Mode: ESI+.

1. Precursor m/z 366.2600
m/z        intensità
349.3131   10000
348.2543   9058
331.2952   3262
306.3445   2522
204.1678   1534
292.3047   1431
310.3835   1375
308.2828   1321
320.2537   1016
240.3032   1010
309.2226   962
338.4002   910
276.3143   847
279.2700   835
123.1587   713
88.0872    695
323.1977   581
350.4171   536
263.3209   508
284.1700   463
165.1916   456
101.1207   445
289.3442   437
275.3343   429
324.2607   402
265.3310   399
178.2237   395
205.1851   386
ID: Neutral losses: CH2O2 to 320.2537. Fragments with one fitting formula: 88.0872 C3H10N3+. No confident formula. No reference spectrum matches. Elutes at 62.3 min.

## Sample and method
Organism or sample type: Mus musculus; MERS coronavirus
Mass spectrometer: LTQ Orbitrap Velos
Sample: material: lung; dose: 5x10^6 pfu; treatment: icMERS-CoV MA1 infection, 5x10^6 pfu; method: lipidomics LC-MS/MS positive mode, LTQ Orbitrap Velos, HSS T3; time: day 4; strain: C57BL/6J-hDPP4
Dataset: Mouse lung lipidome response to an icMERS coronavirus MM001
